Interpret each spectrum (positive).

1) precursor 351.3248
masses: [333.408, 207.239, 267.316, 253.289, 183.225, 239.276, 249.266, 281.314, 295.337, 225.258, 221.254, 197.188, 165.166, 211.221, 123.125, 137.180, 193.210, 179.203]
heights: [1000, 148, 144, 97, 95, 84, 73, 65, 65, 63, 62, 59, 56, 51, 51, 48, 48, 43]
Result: Composition C23H43O2+; not identified further. This scan alone may not settle the call. Some main peaks are unassigned, so the spectrum may be mixed. Retention 2101 s.

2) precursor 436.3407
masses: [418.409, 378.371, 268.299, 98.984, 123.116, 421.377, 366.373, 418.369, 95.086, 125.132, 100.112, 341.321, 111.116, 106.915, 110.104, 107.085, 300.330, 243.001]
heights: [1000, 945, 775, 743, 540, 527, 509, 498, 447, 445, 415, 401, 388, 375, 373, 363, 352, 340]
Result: Best ion formula, uncertain: C26H46NO4+. Retention 2103 s.

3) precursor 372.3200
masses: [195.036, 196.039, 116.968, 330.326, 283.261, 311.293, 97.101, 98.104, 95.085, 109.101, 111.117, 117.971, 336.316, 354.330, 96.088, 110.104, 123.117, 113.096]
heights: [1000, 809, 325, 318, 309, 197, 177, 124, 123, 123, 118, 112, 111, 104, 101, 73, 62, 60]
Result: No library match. No confident formula. By mass alone: 123.117 C9H15+, 111.117 C8H15+, 109.101 C8H13+, 97.101 C7H13+, 95.085 C7H11+. Retention 2107 s.

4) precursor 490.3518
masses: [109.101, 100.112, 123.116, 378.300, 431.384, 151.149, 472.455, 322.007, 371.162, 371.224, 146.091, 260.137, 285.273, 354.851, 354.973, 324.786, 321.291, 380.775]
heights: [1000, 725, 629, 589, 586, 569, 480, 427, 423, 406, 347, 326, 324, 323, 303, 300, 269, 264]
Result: Best ion formula, uncertain: C29H48NO5+. Retention 2108 s.

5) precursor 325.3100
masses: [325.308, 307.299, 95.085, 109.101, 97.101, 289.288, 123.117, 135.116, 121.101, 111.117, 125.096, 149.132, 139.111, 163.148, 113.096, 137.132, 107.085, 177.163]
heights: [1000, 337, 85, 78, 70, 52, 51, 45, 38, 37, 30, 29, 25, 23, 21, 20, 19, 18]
ion: ["C21H41O2+ (precursor)", "C21H39O+ (H2O lost)", "C7H11+", "C8H13+", "C7H13+", "C21H37+ (2 H2O lost)", "C9H15+", "C10H15+", "C9H13+", "C8H15+", "C8H13O+", "C11H17+", "C9H15O+", "C12H19+", "C7H13O+", "C10H17+", "C8H11+", "C13H21+"]
Result: C21H41O2+; most likely C21H40O2 as [M+H]+. No structure assigned. Likely class: Fatty Acyls. Retention 2110 s.

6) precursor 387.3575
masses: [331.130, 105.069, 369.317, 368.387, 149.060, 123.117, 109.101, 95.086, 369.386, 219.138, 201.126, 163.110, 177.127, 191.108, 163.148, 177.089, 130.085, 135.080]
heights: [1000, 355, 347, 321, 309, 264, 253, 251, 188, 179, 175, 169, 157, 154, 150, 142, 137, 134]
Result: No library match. No confident formula. By mass alone: 163.148 C12H19+, 123.117 C9H15+, 109.101 C8H13+, 105.069 C8H9+, 95.086 C7H11+. Retention 2111 s.

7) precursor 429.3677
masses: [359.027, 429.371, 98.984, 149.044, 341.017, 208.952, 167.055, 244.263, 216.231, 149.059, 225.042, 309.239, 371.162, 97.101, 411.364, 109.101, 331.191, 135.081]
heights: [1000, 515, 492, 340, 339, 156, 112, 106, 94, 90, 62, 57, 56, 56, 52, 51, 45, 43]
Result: Likely siloxane background ion. Retention 2112 s.

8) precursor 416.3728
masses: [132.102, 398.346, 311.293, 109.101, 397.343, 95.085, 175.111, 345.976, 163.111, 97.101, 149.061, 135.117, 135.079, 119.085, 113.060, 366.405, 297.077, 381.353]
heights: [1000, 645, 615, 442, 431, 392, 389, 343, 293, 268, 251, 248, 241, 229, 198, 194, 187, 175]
ion: [null, null, "C20H39O2+", "C8H13+", null, "C7H11+", "C12H15O+", null, "C11H15O+", "C7H13+", null, "C10H15+", "C9H11O+", "C9H11+", "C6H9O2+", null, null, null]
Result: Best ion formula, uncertain: C24H50NO4+. This scan alone may not settle the call. Retention 2113 s.

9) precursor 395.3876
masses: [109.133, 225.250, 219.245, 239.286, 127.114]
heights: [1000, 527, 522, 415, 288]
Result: Composition C26H51O2+; not identified further. This scan alone may not settle the call. Some main peaks are unassigned, so the spectrum may be mixed. Retention 2115 s.

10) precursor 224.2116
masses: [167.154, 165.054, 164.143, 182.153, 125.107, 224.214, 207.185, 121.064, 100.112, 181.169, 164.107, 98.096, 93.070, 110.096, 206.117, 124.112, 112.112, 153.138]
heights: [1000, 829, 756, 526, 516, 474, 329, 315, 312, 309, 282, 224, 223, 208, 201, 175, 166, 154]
ion: ["C10H19N2+ (C3H7N lost)", null, "C11H18N+ (C2H8N2 lost)", null, "C7H13N2+ (C6H13N lost)", "C13H26N3+ (precursor)", "C13H23N2+ (NH3 lost)", null, "C6H14N+", "C11H21N2+ (C2H5N lost)", null, "C6H12N+", "C7H9+", "C7H12N+", null, "C8H14N+", "C7H14N+", "C9H17N2+ (C4H9N lost)"]
Result: C13H26N3+; most likely C13H25N3 as [M+H]+. No structure assigned. This scan alone may not settle the call. Retention 2121 s.

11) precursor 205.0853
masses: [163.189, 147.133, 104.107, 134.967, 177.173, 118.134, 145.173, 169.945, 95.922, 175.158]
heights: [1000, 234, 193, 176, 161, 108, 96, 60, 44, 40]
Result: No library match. No confident formula. Retention 2125 s.

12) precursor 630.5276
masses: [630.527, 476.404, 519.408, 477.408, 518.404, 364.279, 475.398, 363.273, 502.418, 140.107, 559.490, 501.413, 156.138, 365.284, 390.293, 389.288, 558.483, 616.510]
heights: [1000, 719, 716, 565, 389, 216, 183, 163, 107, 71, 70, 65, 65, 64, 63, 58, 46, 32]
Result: Likely inorganic or metal-containing ion. This scan alone may not settle the call. Retention 2126 s.

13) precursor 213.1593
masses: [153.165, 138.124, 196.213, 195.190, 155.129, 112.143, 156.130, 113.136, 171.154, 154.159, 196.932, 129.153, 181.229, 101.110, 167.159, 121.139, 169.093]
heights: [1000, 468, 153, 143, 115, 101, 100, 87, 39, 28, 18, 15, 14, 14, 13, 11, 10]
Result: Composition C11H21N2O2+; not identified further. This scan alone may not settle the call. Retention 2130 s.

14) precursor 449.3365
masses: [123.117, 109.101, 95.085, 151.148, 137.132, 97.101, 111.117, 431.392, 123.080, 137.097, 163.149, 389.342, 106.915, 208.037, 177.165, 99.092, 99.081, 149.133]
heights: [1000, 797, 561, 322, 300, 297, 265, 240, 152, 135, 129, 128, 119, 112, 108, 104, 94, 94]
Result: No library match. Candidate ion formulas, none certain: C26H45N2O4+ 0.53. The first would be C26H44N2O4 as [M+H]+. If C26H45N2O4+: main product ions: 163.149 C12H19+, 151.148 C11H19+, 149.133 C11H17+, 137.132 C10H17+, 137.097 C9H13O+, 123.117 C9H15+, 123.080 C8H11O+, 111.117 C8H15+, 109.101 C8H13+, 99.092 C5H11N2+, 99.081 C6H11O+, 97.101 C7H13+, 95.085 C7H11+. Retention 2138 s.

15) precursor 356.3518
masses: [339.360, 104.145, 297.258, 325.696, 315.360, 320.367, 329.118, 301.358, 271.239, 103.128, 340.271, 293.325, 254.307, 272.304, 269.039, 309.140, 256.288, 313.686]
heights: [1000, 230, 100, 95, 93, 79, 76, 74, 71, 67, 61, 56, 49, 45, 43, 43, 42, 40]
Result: Best ion formula, uncertain: C22H46NO2+. Some main peaks are unassigned, so the spectrum may be mixed. Retention 2143 s.

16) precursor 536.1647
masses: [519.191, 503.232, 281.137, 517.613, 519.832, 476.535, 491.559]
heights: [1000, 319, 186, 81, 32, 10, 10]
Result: Likely siloxane background ion. This scan alone may not settle the call. Retention 2144 s.

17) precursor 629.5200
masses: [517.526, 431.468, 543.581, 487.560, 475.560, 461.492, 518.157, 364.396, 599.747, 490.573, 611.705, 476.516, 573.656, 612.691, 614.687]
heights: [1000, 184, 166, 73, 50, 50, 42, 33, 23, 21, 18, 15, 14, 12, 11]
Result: Likely inorganic or metal-containing ion. This scan alone may not settle the call. Retention 2154 s.

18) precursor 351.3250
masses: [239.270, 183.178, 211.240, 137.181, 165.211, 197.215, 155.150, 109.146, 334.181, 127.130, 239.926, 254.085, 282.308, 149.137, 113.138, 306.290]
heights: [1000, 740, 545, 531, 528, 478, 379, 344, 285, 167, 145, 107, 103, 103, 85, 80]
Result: Composition C23H43O2+; not identified further. This scan alone may not settle the call. Some main peaks are unassigned, so the spectrum may be mixed. Retention 2162 s.

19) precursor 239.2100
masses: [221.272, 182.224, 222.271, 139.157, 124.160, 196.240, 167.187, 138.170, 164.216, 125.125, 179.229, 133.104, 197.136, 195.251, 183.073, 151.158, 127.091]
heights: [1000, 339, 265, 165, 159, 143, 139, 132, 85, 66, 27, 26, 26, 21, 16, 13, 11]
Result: Composition C14H27N2O+; not identified further. This scan alone may not settle the call. Some main peaks are unassigned, so the spectrum may be mixed. Retention 2162 s.

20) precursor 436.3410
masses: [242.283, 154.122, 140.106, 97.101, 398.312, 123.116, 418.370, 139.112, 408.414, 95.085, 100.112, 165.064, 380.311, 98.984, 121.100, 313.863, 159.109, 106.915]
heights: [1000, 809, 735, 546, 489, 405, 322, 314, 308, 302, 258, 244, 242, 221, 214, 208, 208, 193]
ion: ["C16H36N+", "C9H16NO+", "C8H14NO+", "C7H13+", null, "C9H15+", null, "C9H15O+", null, "C7H11+", "C6H14N+", null, null, null, "C9H13+", null, null, null]
Result: Best ion formula, uncertain: C26H46NO4+. Retention 2168 s.

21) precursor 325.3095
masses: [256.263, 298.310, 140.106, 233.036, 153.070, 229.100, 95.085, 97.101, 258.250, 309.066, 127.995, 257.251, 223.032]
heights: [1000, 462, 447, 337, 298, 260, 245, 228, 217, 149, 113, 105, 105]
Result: Best ion formula, uncertain: C21H41O2+. This ion alone may not settle the call. Retention 2174 s.

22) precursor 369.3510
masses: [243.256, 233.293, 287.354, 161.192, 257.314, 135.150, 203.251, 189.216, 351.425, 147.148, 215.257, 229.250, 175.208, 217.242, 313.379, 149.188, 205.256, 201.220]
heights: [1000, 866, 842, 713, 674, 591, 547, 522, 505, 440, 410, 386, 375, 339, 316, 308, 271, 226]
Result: Composition C27H45+; not identified further. This scan alone may not settle the call. Some main peaks are unassigned, so the spectrum may be mixed. Retention 2176 s.

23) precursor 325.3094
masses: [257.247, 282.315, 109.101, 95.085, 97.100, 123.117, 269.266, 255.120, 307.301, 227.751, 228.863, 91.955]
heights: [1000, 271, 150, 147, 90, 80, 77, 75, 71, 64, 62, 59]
ion: ["C16H33O2+ (C5H8 lost)", null, "C8H13+", "C7H11+", "C7H13+", "C9H15+", null, null, "C21H39O+ (H2O lost)", null, null, null]
Result: Best ion formula, uncertain: C21H41O2+. Retention 2179 s.

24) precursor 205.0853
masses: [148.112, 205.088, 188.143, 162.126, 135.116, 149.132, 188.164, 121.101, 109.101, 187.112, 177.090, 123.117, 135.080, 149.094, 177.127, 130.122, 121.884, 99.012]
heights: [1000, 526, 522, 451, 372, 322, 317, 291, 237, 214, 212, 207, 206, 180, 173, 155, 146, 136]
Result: Best ion formula, uncertain: C12H13O3+. This scan alone may not settle the call. Retention 2187 s.

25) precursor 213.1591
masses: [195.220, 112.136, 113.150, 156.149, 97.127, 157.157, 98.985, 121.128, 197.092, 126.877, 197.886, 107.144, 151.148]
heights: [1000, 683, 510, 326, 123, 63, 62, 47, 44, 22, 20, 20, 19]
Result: Best ion formula, uncertain: C11H21N2O2+. Some main peaks are unassigned, so the spectrum may be mixed. Retention 2193 s.

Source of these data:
Sample origin: Homo sapiens
Mass spectrometer: LTQ Orbitrap Velos
Method: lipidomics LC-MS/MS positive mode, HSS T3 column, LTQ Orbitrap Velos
Time: 36 h
Treatment: icMERS-CoV infection
Material: primary human airway epithelial cells
Study: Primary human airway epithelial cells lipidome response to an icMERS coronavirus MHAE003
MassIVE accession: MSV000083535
